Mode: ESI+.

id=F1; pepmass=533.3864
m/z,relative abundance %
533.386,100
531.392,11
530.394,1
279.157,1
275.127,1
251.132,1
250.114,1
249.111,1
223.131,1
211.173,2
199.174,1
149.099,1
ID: Ion formula probably C30H54NaO6+. This ion alone may not settle the call. tR 568 s.

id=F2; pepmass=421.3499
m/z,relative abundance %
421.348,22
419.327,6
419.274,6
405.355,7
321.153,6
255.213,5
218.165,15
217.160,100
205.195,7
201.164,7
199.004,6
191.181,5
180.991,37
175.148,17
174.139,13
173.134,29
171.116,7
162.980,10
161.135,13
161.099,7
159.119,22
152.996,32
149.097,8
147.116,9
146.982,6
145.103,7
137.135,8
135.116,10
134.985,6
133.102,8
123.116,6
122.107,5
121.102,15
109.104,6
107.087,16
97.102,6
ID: Ion formula C30H45O+; adduct and structure open. This scan alone may not settle the call. tR 577 s.
Annotated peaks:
- 421.348 C30H45O+ precursor
- 255.213 C19H27+
- 217.160 C15H21O+
- 205.195 C15H25+
- 201.164 C15H21+
- 191.181 C14H23+
- 175.148 C13H19+
- 173.134 C13H17+
- 171.116 C13H15+
- 159.119 C12H15+
- 149.097 C10H13O+
- 147.116 C11H15+
- 145.103 C11H13+
- 137.135 C10H17+
- 135.116 C10H15+
- 133.102 C10H13+
- 123.116 C9H15+
- 121.102 C9H13+
- 107.087 C8H11+
- 97.102 C7H13+

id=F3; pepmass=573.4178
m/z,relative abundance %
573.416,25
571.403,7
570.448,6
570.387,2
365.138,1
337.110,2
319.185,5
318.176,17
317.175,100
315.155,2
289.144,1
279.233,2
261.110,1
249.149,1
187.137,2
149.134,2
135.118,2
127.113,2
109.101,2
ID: Ion C33H58NaO6+, likely [M+Na]+ of C33H58O6; structure open. tR 580 s.
Annotated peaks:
- 573.416 C33H58NaO6+ precursor
- 317.175 C17H26NaO4+

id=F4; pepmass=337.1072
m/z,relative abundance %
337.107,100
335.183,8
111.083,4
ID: Ion formula probably C18H18NaO5+. This scan alone may not settle the call. tR 581 s.

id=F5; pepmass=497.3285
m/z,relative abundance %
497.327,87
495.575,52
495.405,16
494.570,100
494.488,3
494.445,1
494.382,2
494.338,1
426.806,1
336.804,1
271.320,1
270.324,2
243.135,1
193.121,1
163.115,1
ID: Ion formula C29H46NaO5+; adduct and structure open. This ion alone may not settle the call. Much of the strong signal is not assigned to this ion. tR 582 s.

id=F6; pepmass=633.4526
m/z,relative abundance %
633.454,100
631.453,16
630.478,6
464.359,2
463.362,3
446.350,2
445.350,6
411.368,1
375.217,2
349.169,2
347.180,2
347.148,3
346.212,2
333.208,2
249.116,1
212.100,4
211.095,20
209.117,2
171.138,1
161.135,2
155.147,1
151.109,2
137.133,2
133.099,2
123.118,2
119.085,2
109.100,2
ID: Ion C39H62NaO5+, likely [M+Na]+ of C39H62O5; structure open. This ion alone may not settle the call. tR 583 s.
Annotated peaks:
- 633.454 C39H62NaO5+ precursor
- 411.368 C29H47O+
- 249.116 C14H17O4+
- 171.138 C10H19O2+
- 161.135 C12H17+
- 151.109 C8H16NaO+
- 137.133 C10H17+
- 123.118 C9H15+

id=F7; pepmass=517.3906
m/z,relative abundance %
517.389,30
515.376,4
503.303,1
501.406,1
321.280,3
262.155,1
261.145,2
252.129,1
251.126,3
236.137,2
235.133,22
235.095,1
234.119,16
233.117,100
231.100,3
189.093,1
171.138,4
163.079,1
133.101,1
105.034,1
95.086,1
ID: Ion C30H54NaO5+, likely [M+Na]+ of C30H54O5; structure open. This scan alone may not settle the call. tR 586 s.
Annotated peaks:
- 517.389 C30H54NaO5+ precursor
- 171.138 C10H19O2+

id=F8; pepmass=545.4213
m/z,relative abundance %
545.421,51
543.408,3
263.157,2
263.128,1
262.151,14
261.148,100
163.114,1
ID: Ion C32H58NaO5+, likely [M+Na]+ of C32H58O5; structure open. tR 591 s.
Structure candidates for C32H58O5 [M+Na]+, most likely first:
- 0.04 CCCCCCCCCCCCCCCCCC(=O)OC1CCC(C)C23OC(C)C(CC(O)C12C)C3O (in silico)
- 0.03 CCCCCCCCCCCCCCCCCC(=O)OC1CCC(O)C2CC(=O)OC(C)CCCCC12 (in silico)
- 0.03 CCCCCCCCCCCCCCCCCOC1OC2OC3(C)CCC4C(C)CCC(C1C)C24OO3 (in silico)
- 0.90 not listed

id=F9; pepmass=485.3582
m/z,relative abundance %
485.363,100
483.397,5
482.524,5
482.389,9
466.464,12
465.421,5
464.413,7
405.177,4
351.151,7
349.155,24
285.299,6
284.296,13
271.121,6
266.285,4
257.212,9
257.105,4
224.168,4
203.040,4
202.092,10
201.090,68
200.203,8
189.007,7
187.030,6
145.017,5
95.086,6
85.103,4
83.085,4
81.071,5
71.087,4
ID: Fragments with one fitting formula: 85.103 C6H13+, 83.085 C6H11+, 71.087 C5H11+. tR 599 s.

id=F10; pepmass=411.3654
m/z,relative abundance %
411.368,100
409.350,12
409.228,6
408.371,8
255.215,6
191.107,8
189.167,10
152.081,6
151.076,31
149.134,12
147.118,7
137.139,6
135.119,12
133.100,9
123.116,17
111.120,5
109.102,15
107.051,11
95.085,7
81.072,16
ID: Ion formula probably C29H47O+. This scan alone may not settle the call. tR 600 s.
Annotated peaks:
- 411.368 C29H47O+ precursor
- 149.134 C11H17+
- 147.118 C11H15+
- 135.119 C10H15+
- 133.100 C10H13+
- 123.116 C9H15+
- 109.102 C8H13+
- 107.051 C7H7O+
- 95.085 C7H11+
- 81.072 C6H9+

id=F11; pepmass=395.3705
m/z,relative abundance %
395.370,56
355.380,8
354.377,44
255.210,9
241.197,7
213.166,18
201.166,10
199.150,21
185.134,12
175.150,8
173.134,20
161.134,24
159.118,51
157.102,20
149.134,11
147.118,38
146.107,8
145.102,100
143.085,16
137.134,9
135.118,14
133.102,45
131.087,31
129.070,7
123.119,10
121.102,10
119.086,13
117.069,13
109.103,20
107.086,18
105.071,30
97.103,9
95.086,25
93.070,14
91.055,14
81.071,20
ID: Ion formula probably C29H47+. tR 605 s.
Structure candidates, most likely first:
- 0.19 Ikshusterol, CCC(CCC(C)C1CCC2C3C(O)C=C4CC(O)CCC4(C)C3CCC12C)C(C)C as [M+H-2H2O]+
- 0.04 Stigmast-4-ene-3,6-diol, CCC(CCC(C)C1CCC2C3CC(O)C4=CC(O)CCC4(C)C3CCC12C)C(C)C as [M+H-2H2O]+
- 0.04 CCC(CCC(C)C1CCC2C3C=CC4=CC=CCC4(C)C3CCC12C)C(C)C as [M+H]+
- 0.73 not listed
Annotated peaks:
- 395.370 C29H47+ precursor
- 255.210 C19H27+
- 241.197 C18H25+
- 213.166 C16H21+
- 201.166 C15H21+
- 199.150 C15H19+
- 185.134 C14H17+
- 175.150 C13H19+
- 173.134 C13H17+
- 161.134 C12H17+
- 159.118 C12H15+
- 157.102 C12H13+
- 149.134 C11H17+
- 147.118 C11H15+
- 145.102 C11H13+
- 143.085 C11H11+
- 137.134 C10H17+
- 135.118 C10H15+
- 133.102 C10H13+
- 131.087 C10H11+
- 129.070 C10H9+
- 123.119 C9H15+
- 121.102 C9H13+
- 119.086 C9H11+
- 117.069 C9H9+
- 109.103 C8H13+
- 107.086 C8H11+
- 105.071 C8H9+
- 97.103 C7H13+
- 95.086 C7H11+
- 93.070 C7H9+
- 91.055 C7H7+
- 81.071 C6H9+

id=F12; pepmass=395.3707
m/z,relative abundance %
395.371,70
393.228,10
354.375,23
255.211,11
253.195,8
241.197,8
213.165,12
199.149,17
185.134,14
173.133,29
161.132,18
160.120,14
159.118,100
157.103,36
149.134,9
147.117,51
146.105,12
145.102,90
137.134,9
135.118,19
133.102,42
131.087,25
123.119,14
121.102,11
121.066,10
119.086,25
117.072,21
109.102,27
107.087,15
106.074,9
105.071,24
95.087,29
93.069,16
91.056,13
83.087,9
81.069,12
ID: Ion C29H47+, likely [M+H-2H2O]+ of C29H50O2; structure open. Likely class: Steroids and steroid derivatives. tR 607 s.
Annotated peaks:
- 395.371 C29H47+ precursor
- 255.211 C19H27+
- 253.195 C19H25+
- 241.197 C18H25+
- 213.165 C16H21+
- 199.149 C15H19+
- 185.134 C14H17+
- 173.133 C13H17+
- 161.132 C12H17+
- 159.118 C12H15+
- 157.103 C12H13+
- 149.134 C11H17+
- 147.117 C11H15+
- 145.102 C11H13+
- 137.134 C10H17+
- 135.118 C10H15+
- 133.102 C10H13+
- 131.087 C10H11+
- 123.119 C9H15+
- 121.102 C9H13+
- 119.086 C9H11+
- 117.072 C9H9+
- 109.102 C8H13+
- 107.087 C8H11+
- 105.071 C8H9+
- 95.087 C7H11+
- 93.069 C7H9+
- 91.056 C7H7+
- 83.087 C6H11+
- 81.069 C6H9+

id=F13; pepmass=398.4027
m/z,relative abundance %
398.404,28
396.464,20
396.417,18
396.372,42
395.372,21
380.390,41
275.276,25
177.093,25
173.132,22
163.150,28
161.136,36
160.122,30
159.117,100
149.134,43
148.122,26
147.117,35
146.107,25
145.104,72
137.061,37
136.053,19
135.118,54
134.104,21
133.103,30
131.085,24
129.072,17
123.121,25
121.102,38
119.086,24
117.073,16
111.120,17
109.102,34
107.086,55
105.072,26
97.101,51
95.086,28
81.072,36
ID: Ion formula C25H52NO2+; adduct and structure open. This scan alone may not settle the call. tR 611 s.

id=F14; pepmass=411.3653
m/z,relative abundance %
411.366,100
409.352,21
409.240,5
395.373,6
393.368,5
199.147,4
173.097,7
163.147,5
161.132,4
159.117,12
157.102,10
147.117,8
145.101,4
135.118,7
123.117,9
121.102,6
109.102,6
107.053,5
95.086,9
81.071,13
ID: Ion formula probably C29H47O+. Likely class: Steroids and steroid derivatives. Possibly formed in the source. tR 612 s.
Annotated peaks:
- 411.366 C29H47O+ precursor
- 199.147 C15H19+
- 173.097 C12H13O+
- 161.132 C12H17+
- 159.117 C12H15+
- 157.102 C12H13+
- 147.117 C11H15+
- 145.101 C11H13+
- 135.118 C10H15+
- 123.117 C9H15+
- 121.102 C9H13+
- 109.102 C8H13+
- 95.086 C7H11+
- 81.071 C6H9+

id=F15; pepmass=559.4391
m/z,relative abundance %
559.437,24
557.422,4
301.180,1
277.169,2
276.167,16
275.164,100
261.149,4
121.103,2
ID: Ion formula probably C33H60NaO5+. tR 612 s.

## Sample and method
Sample origin: Homo sapiens
MS platform: maXis
Preparation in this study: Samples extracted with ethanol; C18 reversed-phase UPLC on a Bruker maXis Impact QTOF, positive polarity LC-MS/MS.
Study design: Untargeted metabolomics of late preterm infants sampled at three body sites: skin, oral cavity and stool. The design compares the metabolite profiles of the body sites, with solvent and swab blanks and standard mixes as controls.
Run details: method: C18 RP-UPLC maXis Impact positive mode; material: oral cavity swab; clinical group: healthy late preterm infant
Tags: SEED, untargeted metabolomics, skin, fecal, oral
